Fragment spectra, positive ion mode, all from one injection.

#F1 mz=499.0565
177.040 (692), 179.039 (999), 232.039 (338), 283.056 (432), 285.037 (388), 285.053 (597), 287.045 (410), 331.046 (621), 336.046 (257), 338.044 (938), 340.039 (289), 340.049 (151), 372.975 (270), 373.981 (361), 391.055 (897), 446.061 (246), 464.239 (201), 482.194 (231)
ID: Likely inorganic or metal-containing ion. A better scan would help confirm this. (p = 0.78). RT 22 s.

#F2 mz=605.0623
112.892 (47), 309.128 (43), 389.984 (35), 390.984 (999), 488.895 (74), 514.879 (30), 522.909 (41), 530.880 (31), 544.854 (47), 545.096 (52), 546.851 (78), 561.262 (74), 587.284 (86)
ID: Likely inorganic or metal-containing ion. A better scan would help confirm this. (p = 0.78). RT 22 s.

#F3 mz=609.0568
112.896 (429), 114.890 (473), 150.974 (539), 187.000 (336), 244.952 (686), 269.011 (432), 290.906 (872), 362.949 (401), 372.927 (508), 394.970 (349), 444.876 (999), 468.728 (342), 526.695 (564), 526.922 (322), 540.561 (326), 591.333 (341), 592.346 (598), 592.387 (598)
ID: Likely inorganic or metal-containing ion. (p = 0.65). RT 23 s.

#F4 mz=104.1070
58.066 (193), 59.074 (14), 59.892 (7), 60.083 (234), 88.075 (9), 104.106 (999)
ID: Ion formula C5H14NO+; adduct and structure open. A better scan would help confirm this. RT 24 s.

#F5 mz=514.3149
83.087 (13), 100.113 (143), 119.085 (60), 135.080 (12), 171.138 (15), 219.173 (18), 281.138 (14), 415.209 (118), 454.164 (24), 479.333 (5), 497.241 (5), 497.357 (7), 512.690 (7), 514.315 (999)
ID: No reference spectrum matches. Candidate ion formulas, none certain: C30H44NO6+ (score 0.65, explains 72%); C23H49NO9P+ (score 0.23, explains 72%). If C30H44NO6+: main product ions: 415.209 C24H31O6+, 281.138 C15H21O5+, 219.173 C15H23O+, 171.138 C10H19O2+, 135.080 C9H11O+, 119.085 C9H11+, 100.113 C6H14N+. RT 38 s.

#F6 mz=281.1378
69.035 (143), 85.031 (54), 91.055 (65, C7H7+), 105.072 (79), 107.086 (244, C8H11+), 111.043 (62, C6H7O2+), 119.085 (76, C9H11+), 129.054 (100, C6H9O3+), 133.065 (488, C9H9O+), 135.080 (999, C9H11O+), 147.064 (156), 149.023 (155, C8H5O3+), 150.026 (209), 151.027 (259), 205.088 (40), 207.091 (53), 263.125 (42), 281.138 (861, precursor)
ID: Likely formula C15H20O5 ([M+H]+, ion C15H21O5+). (p = 0.74). RT 44 s.

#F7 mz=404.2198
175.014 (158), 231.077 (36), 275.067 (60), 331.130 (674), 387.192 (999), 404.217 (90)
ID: Likely metal adduct ion. (p = 0.57). RT 47 s.

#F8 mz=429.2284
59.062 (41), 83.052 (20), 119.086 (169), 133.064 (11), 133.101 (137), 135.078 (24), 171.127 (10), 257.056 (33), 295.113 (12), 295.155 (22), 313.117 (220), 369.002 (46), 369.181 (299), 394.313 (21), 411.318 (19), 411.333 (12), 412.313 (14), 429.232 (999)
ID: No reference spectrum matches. Formula: undetermined. Low-mass fragments fit 133.101 C10H13+, 119.086 C9H11+. RT 53 s.

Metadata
Run details: method: QTOF positive mode; run type: standard; material: pooled human plasma standard
Project: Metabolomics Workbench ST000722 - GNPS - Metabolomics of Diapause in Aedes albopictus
